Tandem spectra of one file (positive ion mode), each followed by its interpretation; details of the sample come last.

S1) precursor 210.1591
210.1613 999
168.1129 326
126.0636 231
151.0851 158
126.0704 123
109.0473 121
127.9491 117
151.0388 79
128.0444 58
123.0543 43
Best ion formula, uncertain: C11H20N3O+. The call may need more than this one scan. Eluted at 18.1 min.

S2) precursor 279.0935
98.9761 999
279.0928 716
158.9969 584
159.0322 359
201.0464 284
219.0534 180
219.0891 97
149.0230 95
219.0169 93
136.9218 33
Composition C18H16OP+; not identified further. Much of the strong signal is not assigned to this ion. Eluted at 18.1 min.

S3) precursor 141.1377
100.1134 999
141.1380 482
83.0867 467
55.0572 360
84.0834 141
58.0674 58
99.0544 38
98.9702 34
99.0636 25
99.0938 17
Best ion formula, uncertain: C8H17N2+. The call may need more than this one scan. Eluted at 18.2 min.

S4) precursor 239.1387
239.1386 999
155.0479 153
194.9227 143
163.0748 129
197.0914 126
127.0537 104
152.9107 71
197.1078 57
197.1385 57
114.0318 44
Best ion formula, uncertain: C12H19N2O3+. Another ion of the same compound would help confirm this. Eluted at 18.2 min.

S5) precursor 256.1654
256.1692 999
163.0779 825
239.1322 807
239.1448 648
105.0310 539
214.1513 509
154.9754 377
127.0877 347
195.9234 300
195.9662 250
No confident formula. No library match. Eluted at 18.2 min.

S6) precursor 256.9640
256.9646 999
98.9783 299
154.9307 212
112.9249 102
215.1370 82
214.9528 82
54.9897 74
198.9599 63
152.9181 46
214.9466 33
Likely inorganic or metal-containing ion. Eluted at 18.2 min.

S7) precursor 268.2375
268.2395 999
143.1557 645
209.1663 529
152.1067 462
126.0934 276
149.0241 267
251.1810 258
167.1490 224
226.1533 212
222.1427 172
No confident formula. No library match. Eluted at 18.2 min.

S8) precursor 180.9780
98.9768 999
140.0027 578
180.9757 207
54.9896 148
Likely inorganic or metal-containing ion. Eluted at 18.2 min.

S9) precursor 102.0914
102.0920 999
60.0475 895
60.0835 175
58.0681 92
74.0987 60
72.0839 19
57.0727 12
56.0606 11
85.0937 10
Best ion formula, uncertain: C5H12NO+. Eluted at 18.3 min.

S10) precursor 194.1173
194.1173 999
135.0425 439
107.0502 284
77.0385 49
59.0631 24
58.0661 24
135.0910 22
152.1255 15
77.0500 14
Composition C11H16NO2+; not identified further. This scan alone may not settle the call. Eluted at 18.3 min.

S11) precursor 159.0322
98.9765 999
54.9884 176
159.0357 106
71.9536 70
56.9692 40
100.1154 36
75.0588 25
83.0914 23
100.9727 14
Likely inorganic or metal-containing ion. Eluted at 18.3 min.

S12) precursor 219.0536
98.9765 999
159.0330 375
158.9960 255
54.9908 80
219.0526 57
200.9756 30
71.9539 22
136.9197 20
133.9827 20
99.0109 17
Likely metal adduct ion. Eluted at 18.3 min.

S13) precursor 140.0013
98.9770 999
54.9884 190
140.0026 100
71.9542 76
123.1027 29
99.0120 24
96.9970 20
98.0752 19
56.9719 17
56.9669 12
Likely inorganic or metal-containing ion. Eluted at 18.4 min.

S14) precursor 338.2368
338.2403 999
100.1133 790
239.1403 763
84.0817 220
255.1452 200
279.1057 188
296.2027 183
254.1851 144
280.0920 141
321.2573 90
Fragments with one fitting formula: 84.0817 C5H10N+. No confident formula. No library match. Eluted at 18.4 min.

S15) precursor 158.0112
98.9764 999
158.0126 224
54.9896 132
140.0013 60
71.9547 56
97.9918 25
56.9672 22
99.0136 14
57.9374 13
Likely inorganic or metal-containing ion. Eluted at 18.5 min.

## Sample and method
Source: Homo sapiens
Run details: material: plasma; treatment: peak exercise; method: reversed-phase LC-MS, positive mode, QTOF; clinical group: scleroderma, high risk, borderline pulmonary pressures
Project: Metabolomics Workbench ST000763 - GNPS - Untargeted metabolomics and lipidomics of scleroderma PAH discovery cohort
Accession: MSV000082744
